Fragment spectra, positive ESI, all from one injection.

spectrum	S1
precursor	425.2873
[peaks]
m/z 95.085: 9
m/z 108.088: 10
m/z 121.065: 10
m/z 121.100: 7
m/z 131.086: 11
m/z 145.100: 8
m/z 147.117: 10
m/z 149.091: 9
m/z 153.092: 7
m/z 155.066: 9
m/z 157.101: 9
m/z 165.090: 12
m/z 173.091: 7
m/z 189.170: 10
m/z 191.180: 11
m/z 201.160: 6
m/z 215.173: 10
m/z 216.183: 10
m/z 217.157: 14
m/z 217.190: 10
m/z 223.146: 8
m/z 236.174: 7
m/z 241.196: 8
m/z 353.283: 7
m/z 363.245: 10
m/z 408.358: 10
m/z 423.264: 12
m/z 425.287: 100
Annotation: Tentative composition C24H41O6+. This scan alone may not settle the call. It comes off at 7.5 min.

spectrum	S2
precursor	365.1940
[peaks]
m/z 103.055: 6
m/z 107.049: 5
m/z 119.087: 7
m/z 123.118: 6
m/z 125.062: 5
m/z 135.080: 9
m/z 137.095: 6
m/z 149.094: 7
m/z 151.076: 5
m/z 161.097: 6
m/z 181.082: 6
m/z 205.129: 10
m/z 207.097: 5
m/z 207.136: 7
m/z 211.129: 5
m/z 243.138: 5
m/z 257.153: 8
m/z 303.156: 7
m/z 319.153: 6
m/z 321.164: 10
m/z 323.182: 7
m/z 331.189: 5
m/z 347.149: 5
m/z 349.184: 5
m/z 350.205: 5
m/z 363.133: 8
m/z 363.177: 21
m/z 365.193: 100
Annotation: Tentative composition C18H30NaO6+. This scan alone may not settle the call. It comes off at 3.6 min.

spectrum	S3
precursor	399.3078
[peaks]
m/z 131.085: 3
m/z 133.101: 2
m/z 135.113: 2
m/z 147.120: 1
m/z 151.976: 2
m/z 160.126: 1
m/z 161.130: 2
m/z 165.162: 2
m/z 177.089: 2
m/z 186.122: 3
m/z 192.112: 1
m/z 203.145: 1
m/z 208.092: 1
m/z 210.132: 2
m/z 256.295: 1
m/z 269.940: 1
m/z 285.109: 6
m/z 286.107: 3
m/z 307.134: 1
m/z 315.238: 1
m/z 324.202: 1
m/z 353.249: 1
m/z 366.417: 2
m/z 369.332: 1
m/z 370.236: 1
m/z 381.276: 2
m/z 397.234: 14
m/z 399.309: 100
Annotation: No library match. Formula: undetermined. Fragments with one fitting formula: 133.101 C10H13+, 131.085 C10H11+. It comes off at 7.0 min.

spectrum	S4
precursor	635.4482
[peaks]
m/z 109.105: 2
m/z 132.087: 1
m/z 133.110: 1
m/z 181.121: 1
m/z 185.128: 1
m/z 186.185: 1
m/z 189.163: 2 <C14H21+>
m/z 195.072: 2
m/z 203.178: 2
m/z 205.155: 2
m/z 211.092: 1
m/z 393.215: 1
m/z 409.182: 5 <C19H30NaO8+>
m/z 410.191: 2
m/z 411.195: 3
m/z 450.269: 1
m/z 465.239: 5
m/z 469.270: 2
m/z 521.306: 11 <C27H46NaO8+>
m/z 522.309: 5
m/z 523.323: 28 <C27H48NaO8+>
m/z 524.337: 6
m/z 525.337: 1 <C27H50NaO8+>
m/z 574.450: 2
m/z 575.360: 2
m/z 575.461: 1
m/z 633.436: 24
m/z 635.450: 100 <C35H64NaO8+ precursor>
Annotation: Tentative composition C35H64NaO8+. It comes off at 9.2 min.
Candidates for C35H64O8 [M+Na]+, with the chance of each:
  Annopentocin A, CCCCCCCCCCCCC(O)C(O)CCC(O)C1CCC(CC(O)CCCCCC(O)CC2=CC(C)OC2=O)O1, p=18%
  Annomuricin B, CCCCCCCCCCCCC(O)C1CCC(C(O)CCCC(O)C(O)CCCCCC(O)CC2=CC(C)OC2=O)O1, p=7%
  Muricatocin a, CCCCCCCCCCCCC(O)C1CCC(C(O)CCC(O)CC(O)CCCCCC(O)CC2=CC(C)OC2=O)O1, p=6%
  not listed, p=69%

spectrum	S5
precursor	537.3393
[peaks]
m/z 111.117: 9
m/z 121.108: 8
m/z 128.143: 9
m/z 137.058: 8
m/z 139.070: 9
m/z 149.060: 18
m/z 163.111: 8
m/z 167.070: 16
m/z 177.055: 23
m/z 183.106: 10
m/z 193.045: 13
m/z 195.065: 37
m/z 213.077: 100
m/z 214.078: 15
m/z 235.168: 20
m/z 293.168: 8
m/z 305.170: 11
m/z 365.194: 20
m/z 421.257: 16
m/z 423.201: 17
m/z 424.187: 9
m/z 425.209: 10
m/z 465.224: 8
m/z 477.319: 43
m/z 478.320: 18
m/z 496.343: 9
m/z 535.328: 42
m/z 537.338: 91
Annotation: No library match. Formula: undetermined. Losses from the precursor: C2H4O2 to 477.319. Fragments with one fitting formula: 128.143 C8H18N+, 111.117 C8H15+. It comes off at 8.0 min.

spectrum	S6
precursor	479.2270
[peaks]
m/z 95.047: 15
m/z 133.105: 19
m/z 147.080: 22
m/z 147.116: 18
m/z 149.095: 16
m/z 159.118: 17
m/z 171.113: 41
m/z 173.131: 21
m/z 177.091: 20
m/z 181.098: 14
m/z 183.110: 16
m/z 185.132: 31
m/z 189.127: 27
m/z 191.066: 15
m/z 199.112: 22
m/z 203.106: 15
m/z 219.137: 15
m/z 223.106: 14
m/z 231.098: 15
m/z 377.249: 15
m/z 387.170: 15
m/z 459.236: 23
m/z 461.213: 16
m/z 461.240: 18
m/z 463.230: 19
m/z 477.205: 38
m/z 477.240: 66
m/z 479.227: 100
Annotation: Tentative composition C25H35O9+. It comes off at 3.9 min.

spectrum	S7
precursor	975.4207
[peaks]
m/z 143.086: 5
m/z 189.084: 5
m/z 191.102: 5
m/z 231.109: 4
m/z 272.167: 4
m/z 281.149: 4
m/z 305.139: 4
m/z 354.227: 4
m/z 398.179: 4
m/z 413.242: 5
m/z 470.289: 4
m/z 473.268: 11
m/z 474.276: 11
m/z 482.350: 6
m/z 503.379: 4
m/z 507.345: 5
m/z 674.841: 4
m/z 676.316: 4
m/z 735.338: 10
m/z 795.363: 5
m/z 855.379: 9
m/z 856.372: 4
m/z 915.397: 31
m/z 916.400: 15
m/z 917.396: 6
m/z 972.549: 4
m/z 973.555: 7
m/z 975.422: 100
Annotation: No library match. Formula: undetermined. Fragments with one fitting formula: 143.086 C11H11+. It comes off at 6.4 min.

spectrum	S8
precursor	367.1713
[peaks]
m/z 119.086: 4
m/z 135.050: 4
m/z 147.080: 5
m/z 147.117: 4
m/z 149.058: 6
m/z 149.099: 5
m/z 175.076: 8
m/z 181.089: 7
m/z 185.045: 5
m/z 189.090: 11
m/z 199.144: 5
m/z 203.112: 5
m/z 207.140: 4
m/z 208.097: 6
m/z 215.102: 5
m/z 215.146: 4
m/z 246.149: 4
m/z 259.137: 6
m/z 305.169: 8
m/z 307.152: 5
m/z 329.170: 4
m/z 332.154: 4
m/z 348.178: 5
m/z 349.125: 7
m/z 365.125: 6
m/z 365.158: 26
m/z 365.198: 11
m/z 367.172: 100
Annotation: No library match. Formula: undetermined. Fragments with one fitting formula: 147.117 C11H15+, 119.086 C9H11+. It comes off at 3.0 min.

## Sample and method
Organism or sample type: Atta texana
Instrument: maXis
Method: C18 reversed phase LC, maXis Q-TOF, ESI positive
Extract: dichloromethane-methanol (2:1)
Material: fungus garden
Setting: fungus garden layer D
Project: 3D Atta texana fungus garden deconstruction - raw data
